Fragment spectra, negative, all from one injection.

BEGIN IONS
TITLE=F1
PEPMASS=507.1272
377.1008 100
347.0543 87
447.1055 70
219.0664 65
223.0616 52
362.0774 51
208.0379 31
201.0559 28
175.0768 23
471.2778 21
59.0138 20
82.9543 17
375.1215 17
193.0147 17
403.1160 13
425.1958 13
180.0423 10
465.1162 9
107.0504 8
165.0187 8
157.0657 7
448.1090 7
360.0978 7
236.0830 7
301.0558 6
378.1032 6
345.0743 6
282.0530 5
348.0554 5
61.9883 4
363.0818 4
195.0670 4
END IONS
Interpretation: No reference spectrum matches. No confident formula. Neutral losses: C2H4O2 to 447.1055. Low-mass fragments fit 157.0657 C11H9O-, 107.0504 C7H7O-, 59.0138 C2H3O2-. Collision energy 27.5.

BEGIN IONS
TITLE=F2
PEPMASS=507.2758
355.1552 100 C21H23O5-
339.1603 64 C21H23O4-
241.1237 60 C16H17O2-
109.0660 54 C7H9O-
225.0922 42 C15H13O2-
226.0998 42 C15H14O2-•
507.2762 40 precursor
421.2393 35 C27H33O4- (C4H6O2 lost)
97.0659 33 C6H9O-
127.0766 31 C7H11O2-
295.1706 30 C20H23O2-
449.2339 29 C28H33O5- (C3H6O lost)
135.0454 26 C8H7O2-
293.1547 12 C20H21O2-
107.0505 10 C7H7O-
79.0553 9 C6H7-
237.0924 7 C16H13O2-
356.1579 7
307.1338 6 C20H19O3-
269.0812 6
286.0839 6
340.1643 5
363.1594 5
223.0759 5 C15H11O2-
422.2442 4
END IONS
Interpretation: Ion formula probably C31H39O6-. Estimated probability 0.56. Collision energy 27.5.

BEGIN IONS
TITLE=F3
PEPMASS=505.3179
505.3175 100 precursor
109.0661 50 C7H9O-
461.3277 42 C28H45O5- (CO2 lost)
389.3067 11 C25H41O3-
57.0345 9 C3H5O-
313.2543 8 C22H33O-
296.0327 7
341.2848 6 C24H37O-
443.3181 6 C28H43O4- (CH2O3 lost)
59.0139 4 C2H3O2-
462.3304 4
107.0502 4 C7H7O-
69.0345 3 C4H5O-
367.2647 2 C25H35O2-
297.0399 2
355.3009 2 C25H39O-
357.2802 2 C24H37O2-
END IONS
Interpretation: Likely formula C29H46O7 ([M-H]-, ion C29H45O7-). Estimated probability 0.77. Collision energy 27.5.

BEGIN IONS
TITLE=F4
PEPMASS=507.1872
375.2752 100
213.0923 84 C14H13O2-
89.0245 73 C3H5O3-
59.0138 64 C2H3O2-
71.0139 62 C3H3O2-
125.0246 43 C6H5O3-
293.0882 42 C11H17O9-
233.0667 36 C9H13O7-
507.1862 27 precursor
101.0245 17 C4H5O3-
122.0374 17 C7H6O2-•
99.0089 15 C4H3O3-
149.0458 13 C5H9O5-
73.0295 11 C3H5O2-
171.0818 11 C12H11O-
85.0298 11 C4H5O2-
97.0296 11 C5H5O2-
131.0353 10 C5H7O4-
113.0245 9 C5H5O3-
191.0562 9 C7H11O6-
115.0404 8 C5H7O3-
69.0346 6 C4H5O-
376.2800 6
81.0346 5 C5H5O-
214.0957 5
83.0139 4 C4H3O2-
137.0242 4 C7H5O3-
57.0344 4 C3H5O-
END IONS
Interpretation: The ion is C25H31O11-. Estimated probability 1.00. Collision energy 27.5.

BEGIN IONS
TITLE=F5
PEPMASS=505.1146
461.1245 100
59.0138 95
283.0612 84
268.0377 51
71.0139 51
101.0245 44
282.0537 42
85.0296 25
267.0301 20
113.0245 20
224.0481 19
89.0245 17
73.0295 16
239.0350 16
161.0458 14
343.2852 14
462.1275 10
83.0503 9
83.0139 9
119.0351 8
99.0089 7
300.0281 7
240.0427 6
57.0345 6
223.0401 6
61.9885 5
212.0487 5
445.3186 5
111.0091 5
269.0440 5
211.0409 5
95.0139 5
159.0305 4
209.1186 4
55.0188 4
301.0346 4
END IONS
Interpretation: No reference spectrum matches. Candidate ion formulas, none certain: C27H21O10- (94% of fragment height). Top candidate: [M-H]- of C27H22O10. If C27H21O10-: assigned ions: 461.1245 C26H21O8-, 283.0612 C16H11O5-, 211.0409 C13H7O3-, 161.0458 C6H9O5-, 159.0305 C6H7O5-, 119.0351 C4H7O4-, 113.0245 C5H5O3-, 111.0091 C5H3O3-, 101.0245 C4H5O3-, 99.0089 C4H3O3-, 95.0139 C5H3O2-, 89.0245 C3H5O3-, 85.0296 C4H5O2-, 83.0503 C5H7O-, 83.0139 C4H3O2-, 73.0295 C3H5O2-, 71.0139 C3H3O2-, 59.0138 C2H3O2-, 57.0345 C3H5O-, 55.0188 C3H3O-. Neutral losses: CO2 to 461.1245. Collision energy 27.5.

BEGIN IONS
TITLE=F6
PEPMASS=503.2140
281.1392 100 C15H21O5-
59.0139 84 C2H3O2-
96.9602 35
71.0139 28 C3H3O2-
89.0245 25 C3H5O3-
101.0244 22 C4H5O3-
119.0506 18 C8H7O-
237.1498 18 C14H21O3-
113.0246 16 C5H5O3-
281.1039 16 C14H17O6-
171.1180 14 C13H15-
193.0501 12 C10H9O4-
135.0449 12 C8H7O2-
85.0296 12 C4H5O2-
123.0817 9 C8H11O-
305.1394 8 C17H21O5-
73.0295 8 C3H5O2-
87.0087 8 C3H3O3-
163.0400 7 C9H7O3-
119.0351 7 C4H7O4-
299.1118 7
134.0368 7
179.0361 7 C9H7O4-
75.0088 6 C2H3O3-
93.0343 6 C6H5O-
323.1506 6 C17H23O6-
72.9932 6 C2HO3-
161.0459 6 C6H9O5-
83.0139 6 C4H3O2-
57.0343 6 C3H5O-
83.0502 6 C5H7O-
179.0563 6 C6H11O6-
177.0404 5 C6H9O6-
137.0249 5 C7H5O3-
164.0479 5
341.1240 5 C16H21O8-
END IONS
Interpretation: [M+CH3COO]- of C21H32O10; probably CC(C=CC1(O)C2(C)COC1(C)CC(O)C2)=CC(=O)OC1OC(CO)C(O)C(O)C1O or a near isomer. Estimated probability 0.74. Collision energy 27.5.
Ranked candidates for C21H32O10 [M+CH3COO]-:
CC(C=CC1(O)C2(C)COC1(C)CC(O)C2)=CC(=O)OC1OC(CO)C(O)C(O)C1O, p=29%
dihydrophaseic acid 4-O-glucoside, CC(C=CC1(O)C2(C)COC1(C)CC(OC1OC(CO)C(O)C(O)C1O)C2)=CC(=O)O, p=12%
CC1C2(OC3OC(CO)C(O)C(O)C3O)CC34CC(=O)OC3(CC(O)C4C)C1(C)CO2, p=3%
none of these, p=56%

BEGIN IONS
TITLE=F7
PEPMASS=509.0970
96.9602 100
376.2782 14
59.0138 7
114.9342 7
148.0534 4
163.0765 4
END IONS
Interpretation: Likely inorganic or metal-containing ion. Estimated probability 0.80. Collision energy 27.5.

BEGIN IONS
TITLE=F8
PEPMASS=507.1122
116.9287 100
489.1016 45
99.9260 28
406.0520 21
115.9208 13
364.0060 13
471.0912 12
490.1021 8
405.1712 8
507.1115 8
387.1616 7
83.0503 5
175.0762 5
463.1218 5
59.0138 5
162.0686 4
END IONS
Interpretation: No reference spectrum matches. No confident formula. Neutral losses: H2O to 489.1016, 2 H2O to 471.0912. Low-mass fragments fit 83.0503 C5H7O-. Collision energy 27.5.

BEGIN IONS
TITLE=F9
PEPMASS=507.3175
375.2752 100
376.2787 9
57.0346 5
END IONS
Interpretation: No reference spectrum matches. Candidate ion formulas, none certain: C25H47O10- (85% of fragment height). If C25H47O10-: assigned ions: 375.2752 C20H39O6-, 57.0346 C3H5O-. Neutral losses: C5H8O4 to 375.2752. Collision energy 27.5.

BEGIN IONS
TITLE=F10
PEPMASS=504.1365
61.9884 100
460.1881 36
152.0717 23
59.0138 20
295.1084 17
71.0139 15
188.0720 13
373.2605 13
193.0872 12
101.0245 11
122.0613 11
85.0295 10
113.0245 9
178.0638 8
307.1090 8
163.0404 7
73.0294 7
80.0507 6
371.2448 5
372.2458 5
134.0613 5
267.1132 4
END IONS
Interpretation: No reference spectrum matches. No confident formula. Low-mass fragments fit 152.0717 C8H10NO2-, 122.0613 C7H8NO-, 113.0245 C5H5O3-, 101.0245 C4H5O3-, 85.0295 C4H5O2-, 80.0507 C5H6N-, 73.0294 C3H5O2-, 71.0139 C3H3O2-, 59.0138 C2H3O2-. Collision energy 27.5.

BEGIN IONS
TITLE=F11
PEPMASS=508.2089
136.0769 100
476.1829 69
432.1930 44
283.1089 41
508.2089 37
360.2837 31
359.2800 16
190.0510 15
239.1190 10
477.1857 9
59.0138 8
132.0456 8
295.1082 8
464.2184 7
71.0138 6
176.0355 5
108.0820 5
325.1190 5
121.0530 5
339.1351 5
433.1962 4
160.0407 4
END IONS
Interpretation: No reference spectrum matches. Candidate ion formulas, none certain: C27H30N3O7- (77% of fragment height). Neutral losses: CH4O to 476.1829. Low-mass fragments fit 136.0769 C8H10NO-, 108.0820 C7H10N-, 71.0138 C3H3O2-, 59.0138 C2H3O2-. Collision energy 27.5.

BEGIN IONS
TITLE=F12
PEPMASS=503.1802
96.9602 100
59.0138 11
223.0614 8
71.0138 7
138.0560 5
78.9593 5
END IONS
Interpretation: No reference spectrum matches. No confident formula. Low-mass fragments fit 71.0138 C3H3O2-, 59.0138 C2H3O2-. Collision energy 27.5.

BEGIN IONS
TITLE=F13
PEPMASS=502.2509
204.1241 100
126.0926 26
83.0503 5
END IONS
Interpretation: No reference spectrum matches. Candidate ion formulas, none certain: C20H40NO13- (93% of fragment height). If C20H40NO13-: fragments: 204.1241 C9H18NO4-, 126.0926 C7H12NO-, 83.0503 C5H7O-. Collision energy 27.5.

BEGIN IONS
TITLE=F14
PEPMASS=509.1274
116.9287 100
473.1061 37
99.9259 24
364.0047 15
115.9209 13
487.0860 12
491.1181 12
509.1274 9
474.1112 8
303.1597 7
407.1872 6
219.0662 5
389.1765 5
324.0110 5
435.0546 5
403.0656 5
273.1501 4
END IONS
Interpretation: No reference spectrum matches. No confident formula. Neutral losses: H2O to 491.1181, 2 H2O to 473.1061. Collision energy 27.5.

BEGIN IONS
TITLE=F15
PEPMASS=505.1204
59.0139 100 C2H3O2-
96.9603 82
195.0509 54 C6H11O7-
125.0247 37 C6H5O3-
71.0138 32 C3H3O2-
327.0875 30 C18H15O6-
89.0245 27 C3H5O3-
75.0088 26 C2H3O3-
99.0090 23 C4H3O3-
101.0245 23 C4H5O3-
113.0244 21 C5H5O3-
85.0295 16 C4H5O2-
419.1201 16 C17H23O12- (C3H2O3 lost)
461.1305 14 C19H25O13- (CO2 lost)
73.0295 13 C3H5O2-
163.0405 12 C9H7O3-
72.9753 10
181.0868 10 C10H13O3-
93.0347 9 C6H5O-
139.0399 9 C7H7O3-
87.0088 9 C3H3O3-
267.0722 9 C9H15O9-
119.0499 9 C8H7O-
61.9883 8
177.0402 8 C6H9O6-
181.0510 8 C9H9O4-
241.1448 8 C13H21O4-
153.0923 8 C9H13O2-
83.0139 8 C4H3O2-
97.0296 8 C5H5O2-
57.0344 7 C3H5O-
135.0457 7 C8H7O2-
129.0197 7 C5H5O4-
161.0465 6 C6H9O5-
328.0912 6
143.0502 5 C10H7O-
END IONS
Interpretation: Ion formula probably C20H25O15-. Estimated probability 0.80. Collision energy 27.5.

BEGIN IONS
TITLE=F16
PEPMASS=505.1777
149.0457 100 C5H9O5-
89.0246 30 C3H5O3-
163.0615 28 C6H11O5-
59.0139 19 C2H3O2-
71.0139 16 C3H3O2-
73.0295 9 C3H5O2-
131.0351 8 C5H7O4-
193.0512 8 C10H9O4-
87.0089 6 C3H3O3-
END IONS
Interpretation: Ion formula probably C18H33O16-. Estimated probability 0.58. Collision energy 27.5.
Ranked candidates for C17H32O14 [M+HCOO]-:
CC1OC(OC(C(O)CO)C(OC2OCC(O)C(O)C2O)C(O)CO)C(O)C(O)C1O (in silico), p=11%
none of these, p=89%

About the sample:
Study organism: Amorpha fruticosa
Acquired on: Q Exactive
Title: Reference metabolome of Amorpha fruticosa, several tissues, redundant spectra removed
